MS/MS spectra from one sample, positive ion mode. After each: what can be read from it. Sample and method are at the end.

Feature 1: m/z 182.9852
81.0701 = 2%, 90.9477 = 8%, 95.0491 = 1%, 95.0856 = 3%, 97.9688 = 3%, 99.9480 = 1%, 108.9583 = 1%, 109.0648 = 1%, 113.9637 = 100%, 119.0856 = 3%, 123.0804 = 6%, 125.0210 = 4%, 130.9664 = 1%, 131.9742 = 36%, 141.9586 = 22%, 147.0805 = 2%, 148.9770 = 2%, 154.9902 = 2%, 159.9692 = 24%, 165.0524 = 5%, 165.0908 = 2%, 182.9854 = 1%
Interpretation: Reads as inorganic or metal-containing ion. Elutes at 1.6 min.

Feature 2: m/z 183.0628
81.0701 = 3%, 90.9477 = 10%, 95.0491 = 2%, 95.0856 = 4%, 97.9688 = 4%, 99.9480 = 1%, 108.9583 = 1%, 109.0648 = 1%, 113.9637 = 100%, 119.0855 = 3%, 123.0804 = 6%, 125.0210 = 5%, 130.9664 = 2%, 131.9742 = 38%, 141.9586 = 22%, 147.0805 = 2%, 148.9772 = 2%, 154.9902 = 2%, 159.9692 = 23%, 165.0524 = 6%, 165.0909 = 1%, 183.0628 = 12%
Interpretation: Assigned ions: 165.0524 C7H10NaO3+, 125.0210 C4H6NaO3+. Best ion formula, uncertain: C7H12NaO4+. Much of the strong signal is not assigned to this ion. Elutes at 1.6 min.

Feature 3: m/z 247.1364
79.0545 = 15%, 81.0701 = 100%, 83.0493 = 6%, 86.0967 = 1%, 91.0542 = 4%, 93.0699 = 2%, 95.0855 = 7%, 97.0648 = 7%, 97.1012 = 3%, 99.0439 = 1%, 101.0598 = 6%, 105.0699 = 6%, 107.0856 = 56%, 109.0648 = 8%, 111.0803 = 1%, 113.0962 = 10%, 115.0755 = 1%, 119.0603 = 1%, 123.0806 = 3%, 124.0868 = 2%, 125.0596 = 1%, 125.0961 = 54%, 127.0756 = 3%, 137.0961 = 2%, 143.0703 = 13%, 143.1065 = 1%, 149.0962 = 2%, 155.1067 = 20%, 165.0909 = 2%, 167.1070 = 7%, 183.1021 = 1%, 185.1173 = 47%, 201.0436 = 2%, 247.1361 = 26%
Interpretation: Tentative formulas, best first: C12H23O3S+ (100% of fragment height). Assuming C12H23O3S+: assigned ions: 185.1173 C10H17O3+, 155.1067 C9H15O2+, 143.0703 C7H11O3+, 107.0856 C8H11+, 81.0701 C6H9+, 79.0545 C6H7+. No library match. Elutes at 1.7 min.

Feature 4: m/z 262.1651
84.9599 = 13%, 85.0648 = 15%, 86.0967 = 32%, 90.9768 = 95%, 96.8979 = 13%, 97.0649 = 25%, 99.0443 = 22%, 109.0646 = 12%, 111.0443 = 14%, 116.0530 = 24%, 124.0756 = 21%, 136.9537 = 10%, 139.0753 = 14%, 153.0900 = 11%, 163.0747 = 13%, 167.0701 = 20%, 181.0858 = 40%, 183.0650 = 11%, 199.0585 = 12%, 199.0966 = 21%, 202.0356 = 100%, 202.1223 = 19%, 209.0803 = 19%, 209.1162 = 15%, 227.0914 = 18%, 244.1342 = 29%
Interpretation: Best ion formula, uncertain: C12H24NO5+. This spectrum alone may not be enough to confirm it. Elutes at 1.7 min.

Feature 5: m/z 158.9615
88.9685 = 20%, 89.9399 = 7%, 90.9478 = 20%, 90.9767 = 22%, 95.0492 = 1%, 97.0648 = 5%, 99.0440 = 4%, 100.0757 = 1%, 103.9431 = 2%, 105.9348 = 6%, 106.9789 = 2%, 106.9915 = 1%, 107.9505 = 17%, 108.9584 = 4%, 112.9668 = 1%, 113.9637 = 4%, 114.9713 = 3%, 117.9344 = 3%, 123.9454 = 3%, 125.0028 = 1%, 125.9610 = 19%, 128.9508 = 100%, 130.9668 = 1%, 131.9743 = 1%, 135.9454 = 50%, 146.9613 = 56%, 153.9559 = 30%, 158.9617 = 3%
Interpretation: Reads as inorganic or metal-containing ion. Elutes at 1.7 min.

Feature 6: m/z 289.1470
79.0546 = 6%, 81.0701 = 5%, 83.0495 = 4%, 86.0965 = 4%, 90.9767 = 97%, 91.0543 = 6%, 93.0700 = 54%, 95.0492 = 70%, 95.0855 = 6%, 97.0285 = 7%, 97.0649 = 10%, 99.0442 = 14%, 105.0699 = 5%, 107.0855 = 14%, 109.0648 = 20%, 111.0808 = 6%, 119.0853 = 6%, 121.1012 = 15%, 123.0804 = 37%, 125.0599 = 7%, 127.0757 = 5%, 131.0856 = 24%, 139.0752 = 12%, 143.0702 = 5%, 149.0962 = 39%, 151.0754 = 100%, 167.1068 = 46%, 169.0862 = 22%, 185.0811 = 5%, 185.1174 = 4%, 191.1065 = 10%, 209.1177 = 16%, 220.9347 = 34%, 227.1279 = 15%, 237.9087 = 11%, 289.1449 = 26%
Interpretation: Small ions: 169.0862 C9H13O3+, 167.1068 C10H15O2+, 131.0856 C10H11+, 95.0492 C6H7O+, 93.0700 C7H9+. No confident formula. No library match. Elutes at 1.8 min.

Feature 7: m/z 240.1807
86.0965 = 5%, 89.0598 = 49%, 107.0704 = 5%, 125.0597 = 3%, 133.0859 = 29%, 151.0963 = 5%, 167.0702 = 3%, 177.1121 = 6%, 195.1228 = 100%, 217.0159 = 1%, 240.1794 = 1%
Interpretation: Precursor loses C2H7N to 195.1228. Main product ions: 195.1228 C8H19O5+, 177.1121 C8H17O4+, 151.0963 C6H15O4+, 107.0704 C4H11O3+, 89.0598 C4H9O2+. [M+NH4]+ of C10H22O5, probably 3,6,9,12-Tetraoxatetradecan-1-ol, CCOCCOCCOCCOCCO. Likely class: Organooxygen compounds. Elutes at 1.8 min.
Structure candidates for C10H22O5 [M+NH4]+, most likely first: 3,6,9,12-Tetraoxatetradecan-1-ol, CCOCCOCCOCCOCCO (0.73) | something else (0.27)

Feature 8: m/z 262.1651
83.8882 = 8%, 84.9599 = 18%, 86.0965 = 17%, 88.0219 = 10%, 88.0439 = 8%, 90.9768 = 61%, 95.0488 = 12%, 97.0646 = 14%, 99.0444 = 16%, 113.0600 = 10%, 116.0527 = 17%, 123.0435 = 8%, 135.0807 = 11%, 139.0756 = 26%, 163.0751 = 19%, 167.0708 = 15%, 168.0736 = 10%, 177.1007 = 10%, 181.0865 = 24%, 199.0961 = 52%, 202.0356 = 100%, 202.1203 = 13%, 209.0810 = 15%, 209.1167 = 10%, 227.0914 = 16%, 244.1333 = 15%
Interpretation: Best ion formula, uncertain: C12H24NO5+. This spectrum alone may not be enough to confirm it. Elutes at 1.8 min.

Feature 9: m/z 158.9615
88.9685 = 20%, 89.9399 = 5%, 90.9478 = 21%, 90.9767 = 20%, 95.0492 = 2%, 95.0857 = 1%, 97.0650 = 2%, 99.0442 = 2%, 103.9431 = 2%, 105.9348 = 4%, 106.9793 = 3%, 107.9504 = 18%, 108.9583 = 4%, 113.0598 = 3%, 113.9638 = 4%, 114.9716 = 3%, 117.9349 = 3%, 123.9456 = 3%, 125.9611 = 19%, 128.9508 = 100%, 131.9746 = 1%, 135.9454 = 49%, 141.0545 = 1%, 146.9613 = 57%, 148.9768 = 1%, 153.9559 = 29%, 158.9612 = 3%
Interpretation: Reads as inorganic or metal-containing ion. Elutes at 1.8 min.

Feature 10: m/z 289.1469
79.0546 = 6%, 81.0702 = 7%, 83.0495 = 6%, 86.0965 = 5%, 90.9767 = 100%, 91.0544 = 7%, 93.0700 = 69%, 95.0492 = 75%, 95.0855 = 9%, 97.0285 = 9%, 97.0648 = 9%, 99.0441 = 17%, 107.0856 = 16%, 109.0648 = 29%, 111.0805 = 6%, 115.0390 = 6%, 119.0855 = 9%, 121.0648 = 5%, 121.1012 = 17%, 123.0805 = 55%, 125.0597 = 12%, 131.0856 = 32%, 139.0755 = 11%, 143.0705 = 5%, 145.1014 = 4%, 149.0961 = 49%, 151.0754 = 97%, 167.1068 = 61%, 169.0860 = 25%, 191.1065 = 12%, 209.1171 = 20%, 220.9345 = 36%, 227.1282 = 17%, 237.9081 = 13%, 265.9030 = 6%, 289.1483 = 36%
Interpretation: Small ions: 167.1068 C10H15O2+, 131.0856 C10H11+, 109.0648 C7H9O+, 95.0492 C6H7O+, 93.0700 C7H9+. No confident formula. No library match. Elutes at 1.9 min.

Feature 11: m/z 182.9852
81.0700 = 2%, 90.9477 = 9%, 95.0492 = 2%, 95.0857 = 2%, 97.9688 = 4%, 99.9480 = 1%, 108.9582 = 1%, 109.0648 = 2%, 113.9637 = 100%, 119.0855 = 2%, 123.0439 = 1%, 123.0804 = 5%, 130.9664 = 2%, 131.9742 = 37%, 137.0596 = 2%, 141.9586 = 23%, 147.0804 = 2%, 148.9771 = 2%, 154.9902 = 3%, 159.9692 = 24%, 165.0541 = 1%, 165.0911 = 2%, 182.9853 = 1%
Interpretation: Reads as inorganic or metal-containing ion. A better scan would help confirm this. Elutes at 1.9 min.

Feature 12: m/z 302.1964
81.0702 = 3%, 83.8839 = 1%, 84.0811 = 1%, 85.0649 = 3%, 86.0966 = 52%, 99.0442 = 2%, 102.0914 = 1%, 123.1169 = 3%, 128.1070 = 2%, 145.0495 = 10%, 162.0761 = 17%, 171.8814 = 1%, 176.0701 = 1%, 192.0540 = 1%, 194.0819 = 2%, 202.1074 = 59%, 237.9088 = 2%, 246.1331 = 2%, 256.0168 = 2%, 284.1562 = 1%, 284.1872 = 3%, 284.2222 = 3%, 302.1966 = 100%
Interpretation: Main product ions: 202.1074 C9H16NO4+, 86.0966 C5H12N+. Tentatively CC1(C)CC(O)CC(C)(C)N1CCOC(=O)CCC(=O)O (C15H27NO5, [M+H]+). Elutes at 1.9 min.
Structure candidates for C15H27NO5 [M+H]+, most likely first: CC1(C)CC(O)CC(C)(C)N1CCOC(=O)CCC(=O)O (0.69) | something else (0.31)

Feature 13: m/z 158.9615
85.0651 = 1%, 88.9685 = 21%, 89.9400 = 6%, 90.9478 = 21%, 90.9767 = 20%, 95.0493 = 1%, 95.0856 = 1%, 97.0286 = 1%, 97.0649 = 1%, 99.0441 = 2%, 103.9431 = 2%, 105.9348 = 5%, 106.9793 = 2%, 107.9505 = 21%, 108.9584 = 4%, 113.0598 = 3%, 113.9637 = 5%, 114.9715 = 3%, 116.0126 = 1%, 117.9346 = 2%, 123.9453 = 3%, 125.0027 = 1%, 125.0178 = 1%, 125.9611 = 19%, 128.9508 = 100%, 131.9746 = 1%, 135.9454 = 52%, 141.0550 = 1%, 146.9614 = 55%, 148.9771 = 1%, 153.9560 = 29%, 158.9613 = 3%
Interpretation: Reads as inorganic or metal-containing ion. Elutes at 1.9 min.

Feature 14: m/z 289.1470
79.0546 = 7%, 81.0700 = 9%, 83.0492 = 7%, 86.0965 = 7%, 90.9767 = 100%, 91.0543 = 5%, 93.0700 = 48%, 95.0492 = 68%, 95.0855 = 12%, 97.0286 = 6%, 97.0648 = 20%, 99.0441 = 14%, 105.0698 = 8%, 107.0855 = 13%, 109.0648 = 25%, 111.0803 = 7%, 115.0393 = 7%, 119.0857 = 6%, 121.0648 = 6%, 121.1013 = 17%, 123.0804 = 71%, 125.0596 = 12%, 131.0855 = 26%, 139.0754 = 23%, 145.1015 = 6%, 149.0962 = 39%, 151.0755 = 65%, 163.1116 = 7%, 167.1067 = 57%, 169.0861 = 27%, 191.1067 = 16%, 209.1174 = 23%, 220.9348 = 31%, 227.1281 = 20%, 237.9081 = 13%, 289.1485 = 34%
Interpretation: Small ions: 169.0861 C9H13O3+, 167.1067 C10H15O2+, 131.0855 C10H11+, 95.0492 C6H7O+, 93.0700 C7H9+. No confident formula. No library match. Elutes at 2.0 min.

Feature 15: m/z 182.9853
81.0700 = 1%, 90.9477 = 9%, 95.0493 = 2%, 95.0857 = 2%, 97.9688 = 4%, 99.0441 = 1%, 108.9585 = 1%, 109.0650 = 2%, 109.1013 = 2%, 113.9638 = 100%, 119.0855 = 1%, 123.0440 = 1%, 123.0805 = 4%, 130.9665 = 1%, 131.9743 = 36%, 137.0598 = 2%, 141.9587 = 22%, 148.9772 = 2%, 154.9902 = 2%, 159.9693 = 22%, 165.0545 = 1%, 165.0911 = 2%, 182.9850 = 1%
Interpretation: Reads as inorganic or metal-containing ion. A better scan would help confirm this. Elutes at 2.0 min.

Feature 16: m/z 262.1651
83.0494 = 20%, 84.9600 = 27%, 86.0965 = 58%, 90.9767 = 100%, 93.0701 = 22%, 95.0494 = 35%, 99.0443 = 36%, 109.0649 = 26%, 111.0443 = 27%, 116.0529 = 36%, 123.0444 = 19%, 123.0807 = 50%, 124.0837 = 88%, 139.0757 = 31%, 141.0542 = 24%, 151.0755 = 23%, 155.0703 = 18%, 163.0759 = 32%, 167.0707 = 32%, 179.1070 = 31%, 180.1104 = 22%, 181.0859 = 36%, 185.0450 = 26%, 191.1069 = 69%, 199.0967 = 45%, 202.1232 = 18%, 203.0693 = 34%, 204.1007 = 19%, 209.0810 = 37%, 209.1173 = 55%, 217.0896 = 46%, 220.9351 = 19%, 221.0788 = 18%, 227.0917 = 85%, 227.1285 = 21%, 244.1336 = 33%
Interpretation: Precursor loses H2O + NH3 to 227.1285. Small ions: 99.0443 C5H7O2+, 86.0965 C5H12N+, 83.0494 C5H7O+. Often a marker: 86.0965 (leucine or isoleucine immonium); isomers are possible. No confident formula. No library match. Elutes at 2.0 min.

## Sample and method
Mass spectrometer: Q Exactive
Run details: run type: blank
Title: DOM - Patagonia Fjord
Tags: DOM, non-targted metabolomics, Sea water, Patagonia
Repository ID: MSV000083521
